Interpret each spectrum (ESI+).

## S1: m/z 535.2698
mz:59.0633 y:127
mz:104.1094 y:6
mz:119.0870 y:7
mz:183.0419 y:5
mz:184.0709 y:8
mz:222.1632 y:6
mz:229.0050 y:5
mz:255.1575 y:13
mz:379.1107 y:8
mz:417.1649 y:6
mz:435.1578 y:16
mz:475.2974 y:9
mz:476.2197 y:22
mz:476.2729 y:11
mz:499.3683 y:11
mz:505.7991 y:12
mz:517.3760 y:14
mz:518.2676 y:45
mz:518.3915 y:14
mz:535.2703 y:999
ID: Best ion formula, uncertain: C30H40NaO7+. This scan alone may not settle the call. Retention 104 s.

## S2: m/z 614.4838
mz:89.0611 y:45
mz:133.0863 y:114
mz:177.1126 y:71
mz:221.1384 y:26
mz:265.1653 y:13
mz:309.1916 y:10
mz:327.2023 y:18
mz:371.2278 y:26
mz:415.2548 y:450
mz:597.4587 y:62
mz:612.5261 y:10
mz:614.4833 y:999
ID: Ion C31H68NO10+, likely [M+NH4]+ of C31H64O10; structure open. Retention 110 s.
Peaks:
89.0611 = C4H9O2+
133.0863 = C6H13O3+
177.1126 = C8H17O4+
221.1384 = C10H21O5+
371.2278 = C16H35O9+
415.2548 = C18H39O10+ (C13H29N lost)
597.4587 = C31H65O10+ (NH3 lost)
614.4833 = C31H68NO10+ precursor
Ranked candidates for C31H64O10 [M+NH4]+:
CCCCCCCCCCCCCOCCOCCOCCOCCOCCOCCOCCOCCOCCO (0.05)
CCCCCCCC(CCCCC)OCCOCCOCCOCCOCCOCCOCCOCCOCCO (0.05)
CCCCCCCCCCCC(C)OCCOCCOCCOCCOCCOCCOCCOCCOCCO (in silico) (0.03)
other (0.87)

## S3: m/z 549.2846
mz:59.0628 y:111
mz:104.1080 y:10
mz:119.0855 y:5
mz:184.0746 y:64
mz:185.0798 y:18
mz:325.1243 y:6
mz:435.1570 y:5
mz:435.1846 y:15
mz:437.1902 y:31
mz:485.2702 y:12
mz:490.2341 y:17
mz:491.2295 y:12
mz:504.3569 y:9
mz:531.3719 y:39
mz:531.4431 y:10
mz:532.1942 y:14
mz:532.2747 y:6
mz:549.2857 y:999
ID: Precursor loses CH2O2 + H2O to 485.2702. Fragments with one fitting formula: 104.1080 C5H14NO+. No formula scored well. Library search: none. Retention 107 s.

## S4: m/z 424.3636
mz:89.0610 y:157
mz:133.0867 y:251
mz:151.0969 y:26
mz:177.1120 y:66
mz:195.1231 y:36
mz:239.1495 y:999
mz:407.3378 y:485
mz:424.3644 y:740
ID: Likely Laureth-5, CCCCCCCCCCCCOCCOCCOCCOCCOCCO or a close isomer (C22H46O6, [M+NH4]+). Class: Organooxygen compounds. Retention 101 s.
Peaks:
239.1495 = C10H23O6+ (C12H27N lost)
407.3378 = C22H47O6+ (NH3 lost)
424.3644 = C22H50NO6+ precursor
Ranked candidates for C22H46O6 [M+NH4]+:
Laureth-5, CCCCCCCCCCCCOCCOCCOCCOCCOCCO (0.78)
CCCCCCCCCCC(C)OCCOCCOCCOCCOCCO (0.04)
other (0.18)

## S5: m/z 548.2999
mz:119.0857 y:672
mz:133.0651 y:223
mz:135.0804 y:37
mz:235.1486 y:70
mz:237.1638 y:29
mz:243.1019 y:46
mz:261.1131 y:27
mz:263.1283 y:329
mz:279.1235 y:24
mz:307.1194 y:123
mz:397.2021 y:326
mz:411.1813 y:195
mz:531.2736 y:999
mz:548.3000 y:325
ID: Ion C33H42NO6+, likely [M+NH4]+ of C33H38O6; structure open. Retention 122 s.
Peaks:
119.0857 = C9H11+
133.0651 = C9H9O+
235.1486 = C18H19+
243.1019 = C15H15O3+
263.1283 = C15H19O4+
307.1194 = C16H19O6+
397.2021 = C24H29O5+ (C9H13NO lost)
411.1813 = C24H27O6+ (C9H15N lost)
531.2736 = C33H39O6+ (NH3 lost)
548.3000 = C33H42NO6+ precursor

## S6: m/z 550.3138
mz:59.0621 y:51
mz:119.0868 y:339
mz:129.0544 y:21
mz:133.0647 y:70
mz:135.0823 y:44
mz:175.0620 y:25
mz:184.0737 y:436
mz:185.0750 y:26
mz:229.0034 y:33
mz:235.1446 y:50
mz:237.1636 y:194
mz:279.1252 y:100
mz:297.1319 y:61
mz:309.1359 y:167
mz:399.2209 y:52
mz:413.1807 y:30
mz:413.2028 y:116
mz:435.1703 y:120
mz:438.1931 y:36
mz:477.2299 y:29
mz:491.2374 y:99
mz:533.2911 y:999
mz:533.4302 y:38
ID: Precursor loses NH3 to 533.2911. Fragments with one fitting formula: 119.0868 C9H11+. No formula scored well. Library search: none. Retention 104 s.

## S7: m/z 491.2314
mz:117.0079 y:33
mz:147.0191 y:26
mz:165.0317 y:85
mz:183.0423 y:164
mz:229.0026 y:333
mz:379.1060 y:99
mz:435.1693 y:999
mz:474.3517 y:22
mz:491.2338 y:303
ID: Best ion formula, uncertain: C23H41O7P2+. Class: Benzene and substituted derivatives. Retention 104 s.
Peaks:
165.0317 = C5H10O4P+
229.0026 = C5H11O6P2+
379.1060 = C15H25O7P2+ (C8H16 lost)
435.1693 = C19H33O7P2+ (C4H8 lost)
491.2338 = C23H41O7P2+ precursor

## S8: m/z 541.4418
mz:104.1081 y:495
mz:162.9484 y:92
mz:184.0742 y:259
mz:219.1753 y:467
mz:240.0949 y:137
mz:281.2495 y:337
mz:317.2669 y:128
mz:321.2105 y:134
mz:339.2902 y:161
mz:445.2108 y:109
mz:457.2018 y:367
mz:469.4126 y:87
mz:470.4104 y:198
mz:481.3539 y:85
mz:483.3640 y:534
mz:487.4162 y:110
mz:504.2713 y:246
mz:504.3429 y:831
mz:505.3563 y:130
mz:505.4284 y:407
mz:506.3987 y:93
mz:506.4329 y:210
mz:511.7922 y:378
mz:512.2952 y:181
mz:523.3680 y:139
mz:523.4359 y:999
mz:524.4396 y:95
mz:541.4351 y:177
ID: Best ion formula, uncertain: C32H61O6+. This scan alone may not settle the call. Retention 107 s.

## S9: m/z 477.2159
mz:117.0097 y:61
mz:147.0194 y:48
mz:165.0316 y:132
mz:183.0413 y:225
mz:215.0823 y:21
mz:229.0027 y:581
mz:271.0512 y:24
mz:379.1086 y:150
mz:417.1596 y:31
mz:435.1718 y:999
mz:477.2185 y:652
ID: Best ion formula, uncertain: C22H39O7P2+. Class: Benzene and substituted derivatives. Retention 106 s.
Peaks:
165.0316 = C5H10O4P+
229.0027 = C5H11O6P2+
379.1086 = C15H25O7P2+ (C7H14 lost)
435.1718 = C19H33O7P2+ (C3H6 lost)
477.2185 = C22H39O7P2+ precursor

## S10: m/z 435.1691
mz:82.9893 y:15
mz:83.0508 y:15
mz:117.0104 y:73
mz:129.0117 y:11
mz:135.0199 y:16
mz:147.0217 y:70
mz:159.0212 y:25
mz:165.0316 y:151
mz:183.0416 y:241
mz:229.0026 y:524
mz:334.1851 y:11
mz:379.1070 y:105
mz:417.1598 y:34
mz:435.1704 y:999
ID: Ion C19H33O7P2+, likely [M+H]+ of C19H32O7P2; structure open. Retention 112 s.
Peaks:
147.0217 = C5H8O3P+
159.0212 = C6H8O3P+
165.0316 = C5H10O4P+
229.0026 = C5H11O6P2+
379.1070 = C15H25O7P2+ (C4H8 lost)
417.1598 = C19H31O6P2+ (H2O lost)
435.1704 = C19H33O7P2+ precursor
Ranked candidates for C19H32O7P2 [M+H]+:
CC(C)(C)c1ccc(OP2OCC(CO)(COP(O)O)CO2)c(C(C)(C)C)c1 (in silico) (0.18)
other (0.82)

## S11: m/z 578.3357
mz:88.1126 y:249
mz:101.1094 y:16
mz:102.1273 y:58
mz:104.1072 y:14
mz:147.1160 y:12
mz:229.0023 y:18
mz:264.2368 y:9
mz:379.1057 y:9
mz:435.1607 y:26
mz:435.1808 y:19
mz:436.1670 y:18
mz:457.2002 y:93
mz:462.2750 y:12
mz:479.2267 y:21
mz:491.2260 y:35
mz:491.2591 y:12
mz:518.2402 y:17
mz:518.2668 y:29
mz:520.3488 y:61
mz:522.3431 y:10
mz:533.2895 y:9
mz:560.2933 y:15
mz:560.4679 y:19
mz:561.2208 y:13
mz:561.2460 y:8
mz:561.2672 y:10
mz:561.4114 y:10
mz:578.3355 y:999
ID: Fragments with one fitting formula: 104.1072 C5H14NO+, 102.1273 C6H16N+, 88.1126 C5H14N+. No formula scored well. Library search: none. Retention 105 s.

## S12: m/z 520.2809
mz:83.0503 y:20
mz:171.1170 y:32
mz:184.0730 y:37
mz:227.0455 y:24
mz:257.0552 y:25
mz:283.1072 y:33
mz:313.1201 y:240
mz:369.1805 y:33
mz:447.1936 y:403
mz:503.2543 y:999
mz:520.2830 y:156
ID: Precursor loses NH3 to 503.2543. Formula candidates: C30H38N3O5+ (93% of fragment height); C27H42N3O5S+ (97% of fragment height). Under C30H38N3O5+: fragments: 503.2543 C30H35N2O5+, 447.1936 C26H27N2O5+, 313.1201 C17H17N2O4+. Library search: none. Retention 119 s.

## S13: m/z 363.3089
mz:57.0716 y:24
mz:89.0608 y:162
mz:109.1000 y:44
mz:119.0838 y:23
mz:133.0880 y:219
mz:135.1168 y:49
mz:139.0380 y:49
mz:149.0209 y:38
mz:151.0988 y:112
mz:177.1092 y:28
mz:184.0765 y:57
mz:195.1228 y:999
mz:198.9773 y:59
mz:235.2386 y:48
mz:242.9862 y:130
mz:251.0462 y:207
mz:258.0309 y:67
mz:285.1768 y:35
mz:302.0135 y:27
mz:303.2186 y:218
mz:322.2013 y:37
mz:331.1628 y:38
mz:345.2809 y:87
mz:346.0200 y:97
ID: Tentatively 3,6,9,12-Tetraoxatetracosan-1-ol, CCCCCCCCCCCCOCCOCCOCCOCCO or a related isomer (C20H42O5, [M+H]+). This scan alone may not settle the call. Retention 106 s.
Peaks:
135.1168 = C10H15+
195.1228 = C8H19O5+ (C12H24 lost)
Ranked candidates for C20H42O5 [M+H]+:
3,6,9,12-Tetraoxatetracosan-1-ol, CCCCCCCCCCCCOCCOCCOCCOCCO (0.40)
2-[2-[2-(2-dodecan-5-yloxyethoxy)ethoxy]ethoxy]ethanol, CCCCCCCC(CCCC)OCCOCCOCCOCCO (0.03)
2-[2-[2-[2-(3-methylundecoxy)ethoxy]ethoxy]ethoxy]ethanol, CCCCCCCCC(C)CCOCCOCCOCCOCCO (0.03)
2-[2-[2-[2-(2-methylundecoxy)ethoxy]ethoxy]ethoxy]ethanol, CCCCCCCCCC(C)COCCOCCOCCOCCO (0.03)
2-[2-[2-(2-dodecan-2-yloxyethoxy)ethoxy]ethoxy]ethanol, CCCCCCCCCCC(C)OCCOCCOCCOCCO (0.03)
other (0.48)

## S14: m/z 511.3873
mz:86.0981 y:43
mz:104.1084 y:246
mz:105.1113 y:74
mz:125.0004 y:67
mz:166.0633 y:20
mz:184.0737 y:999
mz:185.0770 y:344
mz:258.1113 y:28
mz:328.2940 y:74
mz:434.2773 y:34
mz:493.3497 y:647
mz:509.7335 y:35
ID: Ion C25H56N2O6P+, likely [M+NH4]+ of C25H52NO6P; structure open. Retention 116 s.
Peaks:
104.1084 = C5H14NO+
125.0004 = C2H6O4P+
184.0737 = C5H15NO4P+

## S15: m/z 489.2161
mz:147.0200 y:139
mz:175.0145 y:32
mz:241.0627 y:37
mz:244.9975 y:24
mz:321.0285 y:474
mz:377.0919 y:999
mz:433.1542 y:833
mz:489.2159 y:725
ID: Best ion formula, uncertain: C23H39O7P2+. Another ion of the same compound would help confirm this. Retention 121 s.
Peaks:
147.0200 = C5H8O3P+
321.0285 = C11H15O7P2+ (C12H24 lost)
377.0919 = C15H23O7P2+ (C8H16 lost)
433.1542 = C19H31O7P2+ (C4H8 lost)
489.2159 = C23H39O7P2+ precursor

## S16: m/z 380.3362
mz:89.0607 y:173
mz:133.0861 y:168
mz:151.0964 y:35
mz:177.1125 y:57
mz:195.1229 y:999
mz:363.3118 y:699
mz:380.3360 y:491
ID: Likely 3,6,9,12-Tetraoxatetracosan-1-ol, CCCCCCCCCCCCOCCOCCOCCOCCO or a close isomer (C20H42O5, [M+NH4]+). Class: Organooxygen compounds. Retention 103 s.
Peaks:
195.1229 = C8H19O5+ (C12H27N lost)
363.3118 = C20H43O5+ (NH3 lost)
380.3360 = C20H46NO5+ precursor
Ranked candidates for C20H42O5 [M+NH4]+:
3,6,9,12-Tetraoxatetracosan-1-ol, CCCCCCCCCCCCOCCOCCOCCOCCO (0.79)
2-[2-[2-[2-(3-methylundecoxy)ethoxy]ethoxy]ethoxy]ethanol, CCCCCCCCC(C)CCOCCOCCOCCOCCO (0.04)
other (0.17)

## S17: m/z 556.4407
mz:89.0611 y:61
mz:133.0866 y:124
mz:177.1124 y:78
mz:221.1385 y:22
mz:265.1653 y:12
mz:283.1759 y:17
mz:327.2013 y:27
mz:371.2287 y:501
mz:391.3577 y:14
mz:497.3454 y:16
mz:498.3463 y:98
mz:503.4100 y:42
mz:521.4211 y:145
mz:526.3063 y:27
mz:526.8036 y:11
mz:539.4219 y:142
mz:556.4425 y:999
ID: Tentatively Octaethylene glycol monododecyl ether, CCCCCCCCCCCCOCCOCCOCCOCCOCCOCCOCCOCCO or a related isomer (C28H58O9, [M+NH4]+). Class: Organooxygen compounds. Retention 95 s.
Peaks:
89.0611 = C4H9O2+
133.0866 = C6H13O3+
177.1124 = C8H17O4+
221.1385 = C10H21O5+
327.2013 = C14H31O8+
371.2287 = C16H35O9+ (C12H27N lost)
556.4425 = C28H62NO9+ precursor
Ranked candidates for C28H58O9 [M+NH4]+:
Octaethylene glycol monododecyl ether, CCCCCCCCCCCCOCCOCCOCCOCCOCCOCCOCCOCCO (0.60)
CCCCCCCCCCC(C)OCCOCCOCCOCCOCCOCCOCCOCCO (in silico) (0.03)
other (0.37)

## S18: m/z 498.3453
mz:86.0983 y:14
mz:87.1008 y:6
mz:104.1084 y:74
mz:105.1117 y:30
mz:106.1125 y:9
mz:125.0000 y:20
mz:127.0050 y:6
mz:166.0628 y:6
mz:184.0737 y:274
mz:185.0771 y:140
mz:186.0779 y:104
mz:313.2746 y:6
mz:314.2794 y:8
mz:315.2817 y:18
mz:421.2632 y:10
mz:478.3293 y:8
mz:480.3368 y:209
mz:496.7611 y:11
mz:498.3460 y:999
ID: Best ion formula, uncertain: C24H51NO7P+. What was isolated is the M+2 isotope of that ion. Retention 94 s.

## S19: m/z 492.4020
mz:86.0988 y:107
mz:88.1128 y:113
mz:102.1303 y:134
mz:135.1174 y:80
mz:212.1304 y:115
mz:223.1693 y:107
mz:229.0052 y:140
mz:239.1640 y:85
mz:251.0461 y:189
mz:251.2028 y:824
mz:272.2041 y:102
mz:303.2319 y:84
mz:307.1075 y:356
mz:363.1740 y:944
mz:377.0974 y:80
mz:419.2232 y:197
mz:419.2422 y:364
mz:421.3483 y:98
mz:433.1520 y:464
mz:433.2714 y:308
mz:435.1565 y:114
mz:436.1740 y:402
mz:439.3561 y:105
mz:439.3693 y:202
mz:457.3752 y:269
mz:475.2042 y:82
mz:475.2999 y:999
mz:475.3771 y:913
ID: Precursor loses NH3 to 475.3771. Fragments with one fitting formula: 135.1174 C10H15+, 88.1128 C5H14N+. No formula scored well. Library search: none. Retention 121 s.

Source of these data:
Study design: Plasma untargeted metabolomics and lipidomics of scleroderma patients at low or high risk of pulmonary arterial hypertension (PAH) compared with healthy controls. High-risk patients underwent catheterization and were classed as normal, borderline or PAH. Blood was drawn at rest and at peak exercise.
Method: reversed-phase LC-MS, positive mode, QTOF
Run type: pooled QC
Dataset: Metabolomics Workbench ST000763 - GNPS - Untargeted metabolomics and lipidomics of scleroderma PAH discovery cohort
